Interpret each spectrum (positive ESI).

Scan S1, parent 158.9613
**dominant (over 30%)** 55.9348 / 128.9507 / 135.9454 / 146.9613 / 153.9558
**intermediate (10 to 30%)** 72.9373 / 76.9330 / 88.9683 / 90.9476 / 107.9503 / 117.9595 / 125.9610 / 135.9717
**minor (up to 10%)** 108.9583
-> Likely inorganic or metal-containing ion. Retention time: 297 s.

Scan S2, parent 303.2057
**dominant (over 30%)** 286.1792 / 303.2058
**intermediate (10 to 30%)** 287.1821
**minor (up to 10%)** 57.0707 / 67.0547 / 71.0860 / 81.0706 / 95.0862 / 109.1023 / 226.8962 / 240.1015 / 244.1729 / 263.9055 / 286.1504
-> Tentative composition C18H27N2O2+. Retention time: 291 s.
Peak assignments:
- 303.2058 = C18H27N2O2+ (precursor)
- 286.1792 = C18H24NO2+ (loss of NH3)
- 95.0862 = C7H11+
- 81.0706 = C6H9+
- 57.0707 = C4H9+

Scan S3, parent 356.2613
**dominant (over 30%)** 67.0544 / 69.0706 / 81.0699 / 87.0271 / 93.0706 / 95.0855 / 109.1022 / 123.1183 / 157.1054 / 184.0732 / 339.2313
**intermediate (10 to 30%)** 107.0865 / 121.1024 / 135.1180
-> Low-mass fragments fit 95.0855 C7H11+, 93.0706 C7H9+, 81.0699 C6H9+, 69.0706 C5H9+, 67.0544 C5H7+. Retention time: 289 s.

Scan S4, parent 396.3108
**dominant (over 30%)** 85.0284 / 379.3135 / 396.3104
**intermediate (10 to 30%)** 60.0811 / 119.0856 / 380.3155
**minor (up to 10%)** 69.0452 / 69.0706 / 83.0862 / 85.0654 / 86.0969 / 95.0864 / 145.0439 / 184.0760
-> Tentative composition C23H42NO4+. Retention time: 289 s.

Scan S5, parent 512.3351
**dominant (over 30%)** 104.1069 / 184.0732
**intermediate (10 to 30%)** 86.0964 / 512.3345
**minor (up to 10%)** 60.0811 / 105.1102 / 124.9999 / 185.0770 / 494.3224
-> A weak lead: LPC 16:0;O, C24H50NO8P, [M+H]+. Retention time: 294 s.
Peak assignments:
- 512.3345 = C24H51NO8P+ (precursor)
- 494.3224 = C24H49NO7P+ (loss of H2O)
- 184.0732 = C5H15NO4P+
- 124.9999 = C2H6O4P+
- 104.1069 = C5H14NO+
- 86.0964 = C5H12N+
- 60.0811 = C3H10N+

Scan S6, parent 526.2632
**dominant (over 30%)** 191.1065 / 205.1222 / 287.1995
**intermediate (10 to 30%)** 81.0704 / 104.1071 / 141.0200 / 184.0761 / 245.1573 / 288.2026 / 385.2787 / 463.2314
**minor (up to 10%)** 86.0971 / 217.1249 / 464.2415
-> Tentative composition C26H40NO10+. Retention time: 293 s.
Peak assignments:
- 463.2314 = C25H35O8+ (loss of CH5NO2)
- 287.1995 = C19H27O2+
- 205.1222 = C13H17O2+
- 191.1065 = C12H15O2+
- 184.0761 = C12H10NO+
- 81.0704 = C6H9+

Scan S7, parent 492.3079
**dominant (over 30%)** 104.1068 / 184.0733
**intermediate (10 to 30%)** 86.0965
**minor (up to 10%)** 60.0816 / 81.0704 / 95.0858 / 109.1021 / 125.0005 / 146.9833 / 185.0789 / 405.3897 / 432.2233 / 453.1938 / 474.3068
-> A weak lead: LPC 16:2, C24H46NO7P, [M+H]+. Retention time: 285 s.
Peak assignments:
- 184.0733 = C5H15NO4P+
- 104.1068 = C5H14NO+
- 86.0965 = C5H12N+

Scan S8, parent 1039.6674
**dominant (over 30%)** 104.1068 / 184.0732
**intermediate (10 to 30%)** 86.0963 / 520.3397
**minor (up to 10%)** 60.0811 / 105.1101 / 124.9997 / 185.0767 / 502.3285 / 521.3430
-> Tentative composition C52H101N2O14P2+. Likely class: Glycerophospholipids. Retention time: 300 s.
Peak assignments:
- 184.0732 = C5H15NO4P+
- 124.9997 = C2H6O4P+
- 104.1068 = C5H14NO+
- 86.0963 = C5H12N+
- 60.0811 = C3H10N+

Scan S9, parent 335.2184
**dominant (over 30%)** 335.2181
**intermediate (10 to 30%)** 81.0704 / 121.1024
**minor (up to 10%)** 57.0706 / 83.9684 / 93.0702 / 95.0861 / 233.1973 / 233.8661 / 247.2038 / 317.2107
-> Tentative composition C18H32NaO4+. This spectrum alone may not be enough to confirm it. Retention time: 285 s.
Peak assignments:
- 335.2181 = C18H32NaO4+ (precursor)
- 247.2038 = C15H28NaO+ (loss of C3H4O3)
- 95.0861 = C7H11+
- 93.0702 = C7H9+
- 81.0704 = C6H9+
- 57.0706 = C4H9+

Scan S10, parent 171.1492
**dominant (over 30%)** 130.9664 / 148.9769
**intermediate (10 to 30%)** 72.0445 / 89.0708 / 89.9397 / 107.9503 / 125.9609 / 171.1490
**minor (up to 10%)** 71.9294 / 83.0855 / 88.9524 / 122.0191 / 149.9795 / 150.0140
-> Tentative composition C9H19N2O+. Much of the strong signal is not assigned to this ion. Retention time: 290 s.

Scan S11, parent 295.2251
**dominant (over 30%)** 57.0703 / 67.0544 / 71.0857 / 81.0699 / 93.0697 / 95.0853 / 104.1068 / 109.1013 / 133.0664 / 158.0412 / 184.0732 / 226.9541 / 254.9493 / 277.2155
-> Mass differences fit H2O to 277.2155. Low-mass fragments fit 109.1013 C8H13+, 104.1068 C5H14NO+, 95.0853 C7H11+, 93.0697 C7H9+, 81.0699 C6H9+, 71.0857 C5H11+, 67.0544 C5H7+, 57.0703 C4H9+. Often a marker: 104.1068 (choline); isomers are possible. Retention time: 290 s.

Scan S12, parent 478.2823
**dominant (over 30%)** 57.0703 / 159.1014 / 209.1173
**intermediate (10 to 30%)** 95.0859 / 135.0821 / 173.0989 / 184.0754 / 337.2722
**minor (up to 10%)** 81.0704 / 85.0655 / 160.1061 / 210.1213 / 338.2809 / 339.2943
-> Tentative composition C26H40NO7+. Retention time: 282 s.
Peak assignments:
- 337.2722 = C21H37O3+
- 209.1173 = C12H17O3+
- 184.0754 = C12H10NO+
- 159.1014 = C8H15O3+
- 95.0859 = C7H11+
- 85.0655 = C5H9O+
- 81.0704 = C6H9+
- 57.0703 = C4H9+

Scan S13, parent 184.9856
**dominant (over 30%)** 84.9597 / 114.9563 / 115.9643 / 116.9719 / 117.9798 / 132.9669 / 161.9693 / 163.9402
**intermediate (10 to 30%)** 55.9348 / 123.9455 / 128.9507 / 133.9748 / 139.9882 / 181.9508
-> Likely inorganic or metal-containing ion. Retention time: 296 s.

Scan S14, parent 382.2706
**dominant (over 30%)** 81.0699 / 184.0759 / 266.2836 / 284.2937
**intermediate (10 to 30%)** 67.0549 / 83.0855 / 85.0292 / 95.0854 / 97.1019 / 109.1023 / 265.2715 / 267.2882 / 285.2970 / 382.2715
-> A weak lead: SPBP 18:0;O2, C18H40NO5P, [M+H]+. Retention time: 293 s.
Peak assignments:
- 382.2715 = C18H41NO5P+ (precursor)
- 284.2937 = C18H38NO+ (loss of H3PO4)
- 97.1019 = C7H13+
- 95.0854 = C7H11+
- 85.0292 = C4H5O2+
- 83.0855 = C6H11+
- 81.0699 = C6H9+
- 67.0549 = C5H7+

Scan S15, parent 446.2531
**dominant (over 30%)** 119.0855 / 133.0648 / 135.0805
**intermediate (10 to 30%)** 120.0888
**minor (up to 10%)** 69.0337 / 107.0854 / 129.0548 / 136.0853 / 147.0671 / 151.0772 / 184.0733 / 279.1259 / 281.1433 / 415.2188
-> Ion C25H36NO6+, likely [M+NH4]+ of C25H32O6; structure open. Retention time: 288 s.
Possible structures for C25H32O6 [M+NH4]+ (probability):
- Cc1ccc(C2OC(C(O)CO)C3OC(c4ccc(C)c(C)c4)OC(C)C3O2)cc1C: 0.13
- Cc1ccc(C2OC3COC(c4ccc(C(C)C)cc4)OC3C(C(O)CO)O2)cc1C: 0.09
- Cc1ccc(C2OCC3OC(c4ccc(C(C)C)cc4)OC(C(O)CO)C3O2)cc1C: 0.05
- not listed: 0.73
Peak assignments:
- 135.0805 = C9H11O+
- 133.0648 = C9H9O+
- 129.0548 = C6H9O3+
- 119.0855 = C9H11+
- 107.0854 = C8H11+
- 69.0337 = C4H5O+

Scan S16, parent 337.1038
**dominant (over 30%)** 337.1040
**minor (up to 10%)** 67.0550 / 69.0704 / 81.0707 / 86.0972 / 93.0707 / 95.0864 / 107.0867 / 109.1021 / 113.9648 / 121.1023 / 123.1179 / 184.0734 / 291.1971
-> Low-mass fragments fit 109.1021 C8H13+, 95.0864 C7H11+, 93.0707 C7H9+, 86.0972 C5H12N+, 81.0707 C6H9+, 69.0704 C5H9+, 67.0550 C5H7+. Retention time: 296 s.

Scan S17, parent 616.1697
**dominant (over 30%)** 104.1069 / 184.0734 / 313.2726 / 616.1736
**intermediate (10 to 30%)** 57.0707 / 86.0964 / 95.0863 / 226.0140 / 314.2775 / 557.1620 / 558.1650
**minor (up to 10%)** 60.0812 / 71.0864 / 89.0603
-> Low-mass fragments fit 104.1069 C5H14NO+, 95.0863 C7H11+, 89.0603 C4H9O2+, 86.0964 C5H12N+, 71.0864 C5H11+, 60.0812 C3H10N+, 57.0707 C4H9+. Often a marker: 104.1069 (choline); isomers are possible. Retention time: 297 s.

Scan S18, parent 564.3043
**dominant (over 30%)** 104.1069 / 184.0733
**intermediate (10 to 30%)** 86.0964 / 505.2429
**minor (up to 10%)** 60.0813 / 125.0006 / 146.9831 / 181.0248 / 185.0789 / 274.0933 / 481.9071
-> A weak lead: LPC 20:5, C28H48NO7P, [M+Na]+. Retention time: 295 s.
Peak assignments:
- 146.9831 = C4H4O4P+
- 104.1069 = C5H14NO+
- 86.0964 = C5H12N+

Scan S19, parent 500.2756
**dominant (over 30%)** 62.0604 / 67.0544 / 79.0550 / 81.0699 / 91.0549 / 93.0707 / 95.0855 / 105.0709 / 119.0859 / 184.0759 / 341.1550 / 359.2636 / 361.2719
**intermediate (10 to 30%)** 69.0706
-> Tentative composition C25H43NO7P+. Retention time: 294 s.
Peak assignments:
- 361.2719 = C23H37O3+
- 184.0759 = C12H10NO+
- 119.0859 = C9H11+
- 95.0855 = C7H11+
- 93.0707 = C7H9+
- 91.0549 = C7H7+
- 81.0699 = C6H9+
- 79.0550 = C6H7+
- 69.0706 = C5H9+
- 67.0544 = C5H7+
- 62.0604 = C2H8NO+

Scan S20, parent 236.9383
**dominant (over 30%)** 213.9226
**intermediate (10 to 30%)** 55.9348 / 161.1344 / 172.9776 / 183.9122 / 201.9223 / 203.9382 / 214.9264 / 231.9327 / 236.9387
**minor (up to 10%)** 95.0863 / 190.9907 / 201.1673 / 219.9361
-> Likely inorganic or metal-containing ion. Retention time: 291 s.

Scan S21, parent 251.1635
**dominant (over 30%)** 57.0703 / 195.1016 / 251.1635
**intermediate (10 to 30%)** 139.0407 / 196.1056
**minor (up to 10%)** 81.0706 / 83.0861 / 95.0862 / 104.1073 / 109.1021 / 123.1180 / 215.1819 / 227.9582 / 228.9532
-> [M+H]+ of C15H22O3; best candidate, uncertain: 3,5-Di-Tert-Butyl-4-Hydroxybenzoic Acid, CC(C)(C)c1cc(C(=O)O)cc(C(C)(C)C)c1O. Likely class: Benzene and substituted derivatives. Retention time: 290 s.
Possible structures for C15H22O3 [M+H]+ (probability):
- 3,5-Di-Tert-Butyl-4-Hydroxybenzoic Acid, CC(C)(C)c1cc(C(=O)O)cc(C(C)(C)C)c1O: 0.69
- not listed: 0.31
Peak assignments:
- 251.1635 = C15H23O3+ (precursor)
- 195.1016 = C11H15O3+ (loss of C4H8)
- 95.0862 = C7H11+
- 81.0706 = C6H9+
- 57.0703 = C4H9+

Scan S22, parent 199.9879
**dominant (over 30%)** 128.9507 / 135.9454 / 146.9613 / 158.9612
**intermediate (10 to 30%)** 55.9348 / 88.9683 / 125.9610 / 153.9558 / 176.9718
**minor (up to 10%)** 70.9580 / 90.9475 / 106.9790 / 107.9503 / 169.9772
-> Likely inorganic or metal-containing ion. Retention time: 294 s.

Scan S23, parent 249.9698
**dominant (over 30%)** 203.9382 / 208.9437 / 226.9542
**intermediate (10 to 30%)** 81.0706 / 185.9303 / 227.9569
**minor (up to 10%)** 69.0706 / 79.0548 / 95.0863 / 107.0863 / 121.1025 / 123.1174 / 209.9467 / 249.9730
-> Not annotated. Retention time: 286 s.

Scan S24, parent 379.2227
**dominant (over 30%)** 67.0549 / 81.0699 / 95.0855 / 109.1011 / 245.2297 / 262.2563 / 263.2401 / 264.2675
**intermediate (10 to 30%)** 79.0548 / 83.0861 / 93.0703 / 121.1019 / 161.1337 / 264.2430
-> Low-mass fragments fit 121.1019 C9H13+, 109.1011 C8H13+, 95.0855 C7H11+, 93.0703 C7H9+, 83.0861 C6H11+, 81.0699 C6H9+, 79.0548 C6H7+, 67.0549 C5H7+. Tentative formulas, best first: C21H35N2S2+ 0.09. Retention time: 283 s.

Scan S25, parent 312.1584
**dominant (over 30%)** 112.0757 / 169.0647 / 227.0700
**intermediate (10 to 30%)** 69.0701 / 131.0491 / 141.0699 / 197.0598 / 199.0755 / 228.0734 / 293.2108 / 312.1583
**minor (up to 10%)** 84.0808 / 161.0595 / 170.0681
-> Likely Piperettine, O=C(C=CC=CC=Cc1ccc2c(c1)OCO2)N1CCCCC1 (C19H21NO3, [M+H]+). Likely class: Benzodioxoles. Retention time: 296 s.
Possible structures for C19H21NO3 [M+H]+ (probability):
- Piperettine, O=C(C=CC=CC=Cc1ccc2c(c1)OCO2)N1CCCCC1: 0.71
- not listed: 0.29
Peak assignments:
- 312.1583 = C19H22NO3+ (precursor)
- 227.0700 = C14H11O3+ (*C(=O)C=CC=CC=Cc1ccc2c(c1)OCO2)
- 199.0755 = C13H11O2+ (*C=CC=CC=Cc1ccc2c(c1)OCO2)
- 197.0598 = C13H9O2+
- 169.0647 = C12H9O+
- 161.0595 = C10H9O2+
- 141.0699 = C11H9+
- 131.0491 = C9H7O+
- 112.0757 = C6H10NO+ (*C(=O)N1CCCCC1)
- 84.0808 = C5H10N+ tetrahydropyridinium (piperidine type)
- 69.0701 = C5H9+

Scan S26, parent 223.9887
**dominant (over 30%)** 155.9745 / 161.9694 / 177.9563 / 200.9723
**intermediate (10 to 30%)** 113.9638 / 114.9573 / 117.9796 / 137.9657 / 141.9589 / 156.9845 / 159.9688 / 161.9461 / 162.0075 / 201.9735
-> Likely inorganic or metal-containing ion. Retention time: 287 s.

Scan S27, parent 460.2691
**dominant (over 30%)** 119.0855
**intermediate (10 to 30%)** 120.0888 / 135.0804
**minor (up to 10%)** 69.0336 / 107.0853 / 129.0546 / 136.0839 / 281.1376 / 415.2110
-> Low-mass fragments fit 119.0855 C9H11+. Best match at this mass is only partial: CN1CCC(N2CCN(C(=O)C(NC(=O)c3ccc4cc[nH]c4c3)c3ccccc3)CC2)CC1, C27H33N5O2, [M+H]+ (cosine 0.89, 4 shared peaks). Retention time: 287 s.

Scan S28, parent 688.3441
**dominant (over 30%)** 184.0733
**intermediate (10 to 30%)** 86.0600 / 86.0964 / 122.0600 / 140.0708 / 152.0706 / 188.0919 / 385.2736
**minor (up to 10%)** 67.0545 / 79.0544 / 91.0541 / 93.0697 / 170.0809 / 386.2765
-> Low-mass fragments fit 140.0708 C7H10NO2+, 93.0697 C7H9+, 91.0541 C7H7+, 86.0964 C5H12N+, 86.0600 C4H8NO+, 79.0544 C6H7+, 67.0545 C5H7+. Retention time: 297 s.

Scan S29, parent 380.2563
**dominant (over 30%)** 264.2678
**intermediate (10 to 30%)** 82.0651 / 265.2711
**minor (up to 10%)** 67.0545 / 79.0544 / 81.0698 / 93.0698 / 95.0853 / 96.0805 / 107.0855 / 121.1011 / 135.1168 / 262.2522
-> Likely the lipid SPBP 18:1;O2 (C18H38NO5P, [M+H]+). Retention time: 286 s.

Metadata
Organism: Homo sapiens
MS platform: Q Exactive
Preparation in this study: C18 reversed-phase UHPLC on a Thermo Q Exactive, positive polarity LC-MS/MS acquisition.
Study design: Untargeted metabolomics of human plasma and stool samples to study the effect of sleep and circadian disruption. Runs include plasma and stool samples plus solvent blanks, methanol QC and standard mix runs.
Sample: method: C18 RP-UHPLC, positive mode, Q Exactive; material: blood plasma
Project: ONR HumanStudy
Tags: Sleep
MassIVE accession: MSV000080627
